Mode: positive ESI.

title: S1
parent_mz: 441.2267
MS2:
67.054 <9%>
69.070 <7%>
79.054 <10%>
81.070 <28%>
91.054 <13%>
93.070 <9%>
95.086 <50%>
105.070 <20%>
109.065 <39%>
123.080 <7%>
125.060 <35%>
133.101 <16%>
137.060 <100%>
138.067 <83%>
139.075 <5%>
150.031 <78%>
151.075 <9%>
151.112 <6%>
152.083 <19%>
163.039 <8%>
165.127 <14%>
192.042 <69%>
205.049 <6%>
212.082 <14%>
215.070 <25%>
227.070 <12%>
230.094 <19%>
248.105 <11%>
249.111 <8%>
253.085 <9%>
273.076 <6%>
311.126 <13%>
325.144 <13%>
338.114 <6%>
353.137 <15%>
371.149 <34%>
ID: [M+H]+ of C26H32O6, probably CCCCCc1cc2cc(O)cc(Oc3c(O)cc(OC)cc3CCCCC)c2c(=O)o1. Likely class: Isocoumarins and derivatives.
Peaks: 371.149 C21H23O6+ (loss of C5H10); 325.144 C20H21O4+; 273.076 C15H13O5+; 249.111 C14H17O4+ (*Oc1cc(O)cc2cc(CCCCC)oc(=O)c12); 248.105 C14H16O4+•; 230.094 C14H14O3+•; 227.070 C14H11O3+; 215.070 C13H11O3+; 212.082 C14H12O2+•; 205.049 C11H9O4+; 192.042 C10H8O4+•; 165.127 C11H17O+; 163.039 C9H7O3+; 152.083 C9H12O2+•; 151.112 C10H15O+; 151.075 C9H11O2+; 150.031 C8H6O3+•; 139.075 C8H11O2+; 138.067 C8H10O2+•; 137.060 C8H9O2+; 133.101 C10H13+; 125.060 C7H9O2+; 123.080 C8H11O+; 109.065 C7H9O+; 105.070 C8H9+; 95.086 C7H11+; 93.070 C7H9+; 91.054 C7H7+ benzyl/tropylium; 81.070 C6H9+; 79.054 C6H7+; 69.070 C5H9+; 67.054 C5H7+
Structure candidates for C26H32O6 [M+H]+, most likely first: 72% CCCCCc1cc2cc(O)cc(Oc3c(O)cc(OC)cc3CCCCC)c2c(=O)o1; 28% not listed

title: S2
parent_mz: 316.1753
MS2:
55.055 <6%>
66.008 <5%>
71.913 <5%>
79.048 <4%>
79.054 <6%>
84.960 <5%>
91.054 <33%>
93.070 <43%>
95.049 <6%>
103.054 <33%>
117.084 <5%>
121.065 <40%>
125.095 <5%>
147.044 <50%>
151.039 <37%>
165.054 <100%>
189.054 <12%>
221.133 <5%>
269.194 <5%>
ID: [M+NH4]+ of C15H22O6; probably 11,12-dihydroxysydonic acid, CC(O)(CO)CCCC(C)(O)c1ccc(C(=O)O)cc1O or a near isomer.
Peaks: 165.054 C9H9O3+; 151.039 C8H7O3+; 147.044 C9H7O2+; 121.065 C8H9O+; 103.054 C8H7+; 95.049 C6H7O+; 93.070 C7H9+; 91.054 C7H7+; 79.054 C6H7+; 55.055 C4H7+
Structure candidates for C15H22O6 [M+NH4]+, most likely first: 46% 11,12-dihydroxysydonic acid, CC(O)(CO)CCCC(C)(O)c1ccc(C(=O)O)cc1O; 54% not listed

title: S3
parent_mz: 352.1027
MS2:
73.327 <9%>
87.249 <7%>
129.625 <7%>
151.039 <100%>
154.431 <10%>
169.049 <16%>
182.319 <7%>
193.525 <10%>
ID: Ion C16H18NO8+, likely [M+NH4]+ of C16H14O8; structure open. Likely class: Depsides and depsidones.
Peaks: 169.049 C8H9O4+; 151.039 C8H7O3+

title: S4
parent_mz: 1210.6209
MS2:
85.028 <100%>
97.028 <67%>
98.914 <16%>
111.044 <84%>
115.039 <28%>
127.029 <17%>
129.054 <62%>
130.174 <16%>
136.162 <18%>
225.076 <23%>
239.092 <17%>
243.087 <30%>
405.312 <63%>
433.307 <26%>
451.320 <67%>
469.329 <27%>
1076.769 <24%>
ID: [M+NH4]+ of C57H92O26; a weak lead is CC1OC(OC2C(OC(=O)C34CCC(C)(C)CC3C3=CCC5C6(C)CC(O)C(OC7OC(CO)C(O)C(O)C7O)C(C)(CO)C6CCC5(C)C3(C)CC4)OCC(O)C2OC2OCC(O)(CO)C2O)C(O)C(O)C1OC1OCC(O)C(O)C1O or something close to it.
Peaks: 451.320 C30H43O3+; 239.092 C12H15O5+; 225.076 C11H13O5+; 129.054 C6H9O3+; 115.039 C5H7O3+; 111.044 C6H7O2+; 97.028 C5H5O2+; 85.028 C4H5O2+

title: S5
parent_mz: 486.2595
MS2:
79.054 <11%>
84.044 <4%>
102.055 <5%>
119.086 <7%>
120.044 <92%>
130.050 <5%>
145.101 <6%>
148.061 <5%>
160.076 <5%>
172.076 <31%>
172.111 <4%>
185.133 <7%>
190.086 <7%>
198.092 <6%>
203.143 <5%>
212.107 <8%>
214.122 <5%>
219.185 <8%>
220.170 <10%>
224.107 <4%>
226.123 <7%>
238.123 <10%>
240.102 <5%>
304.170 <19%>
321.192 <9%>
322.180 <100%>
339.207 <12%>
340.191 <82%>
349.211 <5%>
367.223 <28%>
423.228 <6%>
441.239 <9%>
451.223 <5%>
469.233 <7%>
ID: [M+H]+ of C26H35N3O6; a weak lead is CC1(CCCC=CCC=CCCCC(=O)NC(CCC(=O)O)C(=O)O)NC(=O)c2ccccc2N1 or something close to it.
Peaks: 469.233 C26H33N2O6+ (loss of NH3); 451.223 C26H31N2O5+ (loss of H2O + NH3); 441.239 C25H33N2O5+ (loss of CH3NO); 423.228 C25H31N2O4+ (loss of CH5NO2); 367.223 C19H31N2O5+; 349.211 C19H29N2O4+; 340.191 C21H26NO3+; 339.207 C21H27N2O2+; 322.180 C21H24NO2+; 304.170 C21H22NO+; 240.102 C15H14NO2+; 238.123 C16H16NO+; 226.123 C15H16NO+; 224.107 C15H14NO+; 220.170 C14H22NO+; 219.185 C14H23N2+; 214.122 C14H16NO+; 212.107 C14H14NO+; 203.143 C14H19O+; 198.092 C13H12NO+; 190.086 C11H12NO2+; 185.133 C14H17+; 172.111 C12H14N+; 172.076 C11H10NO+; 160.076 C10H10NO+; 148.061 C5H10NO4+; 145.101 C11H13+; 130.050 C5H8NO3+; 120.044 C7H6NO+; 119.086 C9H11+; 102.055 C4H8NO2+; 84.044 C4H6NO+; 79.054 C6H7+
Structure candidates for C26H35N3O6 [M+H]+, most likely first: 52% CC1(CCCC=CCC=CCCCC(=O)NC(CCC(=O)O)C(=O)O)NC(=O)c2ccccc2N1; 48% not listed

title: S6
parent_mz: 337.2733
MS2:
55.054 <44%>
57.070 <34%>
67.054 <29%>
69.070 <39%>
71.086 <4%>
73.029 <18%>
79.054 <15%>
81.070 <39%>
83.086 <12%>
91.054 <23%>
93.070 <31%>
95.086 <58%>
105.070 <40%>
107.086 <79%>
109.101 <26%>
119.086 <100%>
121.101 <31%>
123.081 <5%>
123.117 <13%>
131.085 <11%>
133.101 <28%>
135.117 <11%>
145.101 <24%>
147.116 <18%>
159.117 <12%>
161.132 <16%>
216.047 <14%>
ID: Ion C21H37O3+, likely [M+H]+ of C21H36O3; structure open.
Peaks: 161.132 C12H17+; 159.117 C12H15+; 147.116 C11H15+; 145.101 C11H13+; 135.117 C10H15+; 133.101 C10H13+; 131.085 C10H11+; 123.117 C9H15+; 123.081 C8H11O+; 121.101 C9H13+; 119.086 C9H11+; 109.101 C8H13+; 107.086 C8H11+; 105.070 C8H9+; 95.086 C7H11+; 93.070 C7H9+; 91.054 C7H7+; 83.086 C6H11+; 81.070 C6H9+; 79.054 C6H7+; 73.029 C3H5O2+; 71.086 C5H11+; 69.070 C5H9+; 67.054 C5H7+; 57.070 C4H9+; 55.054 C4H7+

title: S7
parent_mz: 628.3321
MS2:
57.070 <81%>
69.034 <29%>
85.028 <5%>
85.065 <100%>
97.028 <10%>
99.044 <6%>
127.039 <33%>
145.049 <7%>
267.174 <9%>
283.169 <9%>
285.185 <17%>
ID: [M+NH4]+ of C31H46O12; a weak lead is 3',4'-Didesulfo-4-carboxyatractyloside, C=C1C2CCC3C4(C)CC(OC5OC(CO)C(O)C(O)C5OC(=O)CC(C)C)CC(C(=O)O)(C(=O)O)C4CCC3(C2)C1O or something close to it.
Peaks: 285.185 C19H25O2+; 283.169 C19H23O2+; 267.174 C19H23O+; 145.049 C6H9O4+; 127.039 C6H7O3+; 99.044 C5H7O2+; 97.028 C5H5O2+; 85.065 C5H9O+; 85.028 C4H5O2+; 69.034 C4H5O+; 57.070 C4H9+
Structure candidates for C31H46O12 [M+NH4]+, most likely first: 24% 3',4'-Didesulfo-4-carboxyatractyloside, C=C1C2CCC3C4(C)CC(OC5OC(CO)C(O)C(O)C5OC(=O)CC(C)C)CC(C(=O)O)(C(=O)O)C4CCC3(C2)C1O; 76% not listed

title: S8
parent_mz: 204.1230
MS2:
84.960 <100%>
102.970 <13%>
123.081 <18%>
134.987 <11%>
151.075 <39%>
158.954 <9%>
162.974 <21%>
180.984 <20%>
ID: Ion formula C9H18NO4+; adduct and structure open. This ion alone may not settle the call. Some main peaks are unassigned, so the spectrum may be mixed.

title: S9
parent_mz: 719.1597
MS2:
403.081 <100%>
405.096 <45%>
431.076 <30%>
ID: Ion C36H31O16+, likely [M+H]+ of C36H30O16; structure open. Likely class: Flavonoids.
Peaks: 431.076 C24H15O8+; 405.096 C23H17O7+; 403.081 C23H15O7+

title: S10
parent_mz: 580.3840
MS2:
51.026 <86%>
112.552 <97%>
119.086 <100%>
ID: Ion formula C32H54NO8+; adduct and structure open. This scan alone may not settle the call. Some main peaks are unassigned, so the spectrum may be mixed.
